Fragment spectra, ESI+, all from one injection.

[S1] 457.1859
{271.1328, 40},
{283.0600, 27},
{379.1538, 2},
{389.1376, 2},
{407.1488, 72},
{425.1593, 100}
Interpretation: Ion formula C25H29O8+; adduct and structure open. Retention time: 621 s.

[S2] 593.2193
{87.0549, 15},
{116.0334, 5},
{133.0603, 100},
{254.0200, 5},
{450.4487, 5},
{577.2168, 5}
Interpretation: Formula candidates: C24H37N2O15+ (score 0.56, explains 81%). Under C24H37N2O15+: main product ions: 133.0603 C4H9N2O3+, 116.0334 C4H6NO3+, 87.0549 C3H7N2O+. Retention time: 633 s.

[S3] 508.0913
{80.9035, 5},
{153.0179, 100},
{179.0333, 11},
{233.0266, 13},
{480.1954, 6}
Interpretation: Formula candidates: C16H23NNaO16+ (score 0.34, explains 78%). Retention time: 638 s.

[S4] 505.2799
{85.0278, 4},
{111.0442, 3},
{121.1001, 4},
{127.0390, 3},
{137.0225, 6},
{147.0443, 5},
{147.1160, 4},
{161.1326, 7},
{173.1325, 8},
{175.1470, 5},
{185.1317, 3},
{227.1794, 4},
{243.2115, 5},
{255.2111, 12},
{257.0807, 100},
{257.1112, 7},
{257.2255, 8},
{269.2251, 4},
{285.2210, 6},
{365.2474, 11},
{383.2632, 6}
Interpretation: Best ion formula, uncertain: C28H41O8+. Confidence 0.55. Retention time: 643 s.
Fragment ions: 121.1001: C9H13+; 137.0225: C7H5O3+; 147.0443: C9H7O2+; 147.1160: C11H15+; 161.1326: C12H17+; 173.1325: C13H17+; 175.1470: C13H19+; 227.1794: C17H23+; 257.0807: C15H13O4+; 257.2255: C19H29+; 269.2251: C20H29+; 285.2210: C20H29O+

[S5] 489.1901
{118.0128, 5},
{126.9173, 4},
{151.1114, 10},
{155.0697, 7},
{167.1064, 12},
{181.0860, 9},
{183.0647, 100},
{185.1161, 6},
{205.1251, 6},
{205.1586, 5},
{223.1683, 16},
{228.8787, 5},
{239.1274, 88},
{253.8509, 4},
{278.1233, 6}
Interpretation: Formula candidates: C21H33N2O9S+ (score 0.23, explains 82%). Small ions: 167.1064 C10H15O2+, 155.0697 C8H11O3+, 151.1114 C10H15O+. Retention time: 652 s.

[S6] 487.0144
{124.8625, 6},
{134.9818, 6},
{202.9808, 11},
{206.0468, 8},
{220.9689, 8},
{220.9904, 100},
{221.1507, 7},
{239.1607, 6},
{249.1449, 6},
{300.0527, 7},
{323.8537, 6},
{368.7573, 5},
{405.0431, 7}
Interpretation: Best ion formula, uncertain: C17H16ClN4O7S2+. Confidence 0.51. Retention time: 674 s.
Possible structures for C17H15ClN4O7S2 [M+H]+ (probability): CC1=NN(c2ccc(S(=O)(=O)O)cc2)C(=O)C1N=Nc1cc(Cl)c(C)cc1S(=O)(=O)O (0.16); CC1=NN(c2cccc(S(=O)(=O)O)c2)C(=O)C1N=Nc1cc(Cl)c(C)cc1S(=O)(=O)O (0.06); something else (0.78)

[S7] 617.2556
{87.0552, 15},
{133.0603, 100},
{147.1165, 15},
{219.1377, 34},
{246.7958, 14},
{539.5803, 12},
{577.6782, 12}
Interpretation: Formula candidates: C27H41N2O14+ (score 0.24, explains 69%). Small ions: 147.1165 C11H15+, 87.0552 C3H7N2O+. Retention time: 703 s.

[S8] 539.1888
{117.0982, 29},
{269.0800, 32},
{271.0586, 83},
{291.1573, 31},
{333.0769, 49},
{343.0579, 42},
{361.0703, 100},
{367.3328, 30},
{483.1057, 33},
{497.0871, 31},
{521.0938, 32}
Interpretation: Ion formula C24H36KO11+; adduct and structure open. This ion alone may not settle the call. Retention time: 717 s.

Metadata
Organism or sample type: Sorghum bicolor
MS platform: Orbitrap Fusion
Method: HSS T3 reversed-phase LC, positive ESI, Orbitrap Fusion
Strain: accession PI29
Material: root
Study: Sorghum Root Metabolomics
